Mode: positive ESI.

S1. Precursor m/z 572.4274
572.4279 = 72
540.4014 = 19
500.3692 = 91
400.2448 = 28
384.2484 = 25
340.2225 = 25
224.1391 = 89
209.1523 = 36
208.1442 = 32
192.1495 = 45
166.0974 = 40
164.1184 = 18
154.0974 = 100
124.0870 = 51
Low-mass fragments fit 166.0974 C8H12N3O+, 164.1184 C9H14N3+, 154.0974 C7H12N3O+, 124.0870 C6H10N3+. No confident formula. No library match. It comes off at 5.4 min.

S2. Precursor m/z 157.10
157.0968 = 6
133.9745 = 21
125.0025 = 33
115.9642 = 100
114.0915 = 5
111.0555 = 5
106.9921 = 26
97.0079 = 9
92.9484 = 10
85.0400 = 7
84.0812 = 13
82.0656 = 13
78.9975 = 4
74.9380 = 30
No confident formula. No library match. It comes off at 5.4 min.

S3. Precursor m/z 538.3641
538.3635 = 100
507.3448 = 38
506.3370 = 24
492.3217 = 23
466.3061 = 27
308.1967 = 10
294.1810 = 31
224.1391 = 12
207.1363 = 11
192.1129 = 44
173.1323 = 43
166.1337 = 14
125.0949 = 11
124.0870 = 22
Low-mass fragments fit 173.1323 C13H17+, 166.1337 C9H16N3+, 124.0870 C6H10N3+. No confident formula. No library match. It comes off at 5.4 min.

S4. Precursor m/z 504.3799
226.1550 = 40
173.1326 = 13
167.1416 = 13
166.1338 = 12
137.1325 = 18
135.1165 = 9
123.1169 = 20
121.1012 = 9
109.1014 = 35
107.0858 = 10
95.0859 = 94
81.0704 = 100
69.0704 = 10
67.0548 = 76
Low-mass fragments fit 173.1326 C13H17+, 166.1338 C9H16N3+, 137.1325 C10H17+, 135.1165 C10H15+, 123.1169 C9H15+, 121.1012 C9H13+, 109.1014 C8H13+, 107.0858 C8H11+, 95.0859 C7H11+, 81.0704 C6H9+, 69.0704 C5H9+, 67.0548 C5H7+. No confident formula. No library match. It comes off at 5.4 min.

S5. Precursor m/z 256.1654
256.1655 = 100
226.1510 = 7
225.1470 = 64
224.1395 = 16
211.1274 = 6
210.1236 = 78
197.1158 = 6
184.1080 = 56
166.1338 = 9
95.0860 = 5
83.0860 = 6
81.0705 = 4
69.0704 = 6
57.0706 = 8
Low-mass fragments fit 166.1338 C9H16N3+, 95.0860 C7H11+, 83.0860 C6H11+, 81.0705 C6H9+, 69.0704 C5H9+, 57.0706 C4H9+. No confident formula. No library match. It comes off at 5.4 min.

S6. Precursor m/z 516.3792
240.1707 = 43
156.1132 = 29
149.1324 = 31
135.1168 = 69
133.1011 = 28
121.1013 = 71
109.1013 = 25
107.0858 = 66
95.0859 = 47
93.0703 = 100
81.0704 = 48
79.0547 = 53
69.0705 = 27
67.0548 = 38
Low-mass fragments fit 156.1132 C7H14N3O+, 149.1324 C11H17+, 135.1168 C10H15+, 133.1011 C10H13+, 121.1013 C9H13+, 109.1013 C8H13+, 107.0858 C8H11+, 95.0859 C7H11+, 93.0703 C7H9+, 81.0704 C6H9+, 79.0547 C6H7+, 69.0705 C5H9+, 67.0548 C5H7+. No confident formula. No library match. It comes off at 5.5 min.

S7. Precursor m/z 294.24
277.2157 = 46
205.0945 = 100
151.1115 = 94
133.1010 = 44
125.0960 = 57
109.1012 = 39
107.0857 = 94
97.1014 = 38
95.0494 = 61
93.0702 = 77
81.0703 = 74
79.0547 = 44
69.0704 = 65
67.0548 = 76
Low-mass fragments fit 97.1014 C7H13+, 93.0702 C7H9+, 81.0703 C6H9+, 79.0547 C6H7+, 69.0704 C5H9+, 67.0548 C5H7+. No confident formula. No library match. It comes off at 5.5 min.

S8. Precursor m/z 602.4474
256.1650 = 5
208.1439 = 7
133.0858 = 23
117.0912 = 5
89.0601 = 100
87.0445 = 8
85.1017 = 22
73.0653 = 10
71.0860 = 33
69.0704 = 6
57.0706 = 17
Low-mass fragments fit 89.0601 C4H9O2+, 87.0445 C4H7O2+, 85.1017 C6H13+, 73.0653 C4H9O+, 71.0860 C5H11+, 69.0704 C5H9+, 57.0706 C4H9+. Possible markers: 89.0601 (polyethylene glycol unit). No confident formula. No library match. It comes off at 5.5 min.

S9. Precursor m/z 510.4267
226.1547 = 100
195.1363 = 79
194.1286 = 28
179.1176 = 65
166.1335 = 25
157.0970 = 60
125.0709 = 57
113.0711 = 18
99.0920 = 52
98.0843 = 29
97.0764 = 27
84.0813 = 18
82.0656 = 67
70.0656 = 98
Low-mass fragments fit 166.1335 C9H16N3+, 113.0711 C5H9N2O+, 99.0920 C5H11N2+, 97.0764 C5H9N2+, 84.0813 C5H10N+, 82.0656 C5H8N+, 70.0656 C4H8N+. Possible markers: 84.0813 (lysine or pipecolate immonium), 70.0656 (proline immonium). No confident formula. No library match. It comes off at 5.5 min.

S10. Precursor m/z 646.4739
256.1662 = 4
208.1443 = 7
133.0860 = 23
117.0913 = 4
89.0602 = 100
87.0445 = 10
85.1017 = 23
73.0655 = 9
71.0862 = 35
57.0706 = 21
Low-mass fragments fit 89.0602 C4H9O2+, 87.0445 C4H7O2+, 85.1017 C6H13+, 73.0655 C4H9O+, 71.0862 C5H11+, 57.0706 C4H9+. Possible markers: 89.0602 (polyethylene glycol unit). No confident formula. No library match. It comes off at 5.5 min.

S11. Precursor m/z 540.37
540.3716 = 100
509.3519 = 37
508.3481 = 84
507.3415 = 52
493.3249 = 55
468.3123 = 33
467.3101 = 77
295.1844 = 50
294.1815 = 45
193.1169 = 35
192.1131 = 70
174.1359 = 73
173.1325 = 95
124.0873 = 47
Low-mass fragments fit 173.1325 C13H17+. No confident formula. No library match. It comes off at 5.5 min.

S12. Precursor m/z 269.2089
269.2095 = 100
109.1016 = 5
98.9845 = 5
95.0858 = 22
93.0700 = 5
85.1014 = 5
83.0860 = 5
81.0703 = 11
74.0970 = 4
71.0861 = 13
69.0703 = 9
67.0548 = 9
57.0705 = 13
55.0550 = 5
Low-mass fragments fit 85.1014 C6H13+, 74.0970 C4H12N+, 71.0861 C5H11+, 69.0703 C5H9+, 67.0548 C5H7+, 57.0705 C4H9+, 55.0550 C4H7+. No confident formula. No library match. It comes off at 5.5 min.

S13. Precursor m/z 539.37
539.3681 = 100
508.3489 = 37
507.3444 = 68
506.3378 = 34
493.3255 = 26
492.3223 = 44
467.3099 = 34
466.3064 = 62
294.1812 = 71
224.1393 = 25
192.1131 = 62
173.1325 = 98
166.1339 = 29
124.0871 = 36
Low-mass fragments fit 173.1325 C13H17+, 166.1339 C9H16N3+, 124.0871 C6H10N3+. No confident formula. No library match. It comes off at 5.5 min.

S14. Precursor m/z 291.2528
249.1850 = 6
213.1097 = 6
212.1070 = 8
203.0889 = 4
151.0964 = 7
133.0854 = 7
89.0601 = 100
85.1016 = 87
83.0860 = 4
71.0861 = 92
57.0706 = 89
Low-mass fragments fit 89.0601 C4H9O2+, 85.1016 C6H13+, 71.0861 C5H11+, 57.0706 C4H9+. Possible markers: 89.0601 (polyethylene glycol unit). No confident formula. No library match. It comes off at 5.5 min.

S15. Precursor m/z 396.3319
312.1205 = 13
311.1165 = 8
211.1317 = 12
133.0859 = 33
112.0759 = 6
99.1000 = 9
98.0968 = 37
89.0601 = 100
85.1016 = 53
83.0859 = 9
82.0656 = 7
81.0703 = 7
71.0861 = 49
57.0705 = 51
Low-mass fragments fit 112.0759 C6H10NO+, 98.0968 C6H12N+, 89.0601 C4H9O2+, 85.1016 C6H13+, 83.0859 C6H11+, 82.0656 C5H8N+, 81.0703 C6H9+, 71.0861 C5H11+, 57.0705 C4H9+. Possible markers: 89.0601 (polyethylene glycol unit). No confident formula. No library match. It comes off at 5.5 min.

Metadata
Organism or sample type: Euphorbiaceae
Instrument: Q-Exactive Plus
Preparation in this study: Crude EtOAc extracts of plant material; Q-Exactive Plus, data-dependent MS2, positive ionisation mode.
Setting: New Caledonia
Method: Q-Exactive Plus, ddMS2, positive mode
Material: plant crude extract
Extract: ethyl acetate
Project: New Caledonian Euphorbiaceae part1
MassIVE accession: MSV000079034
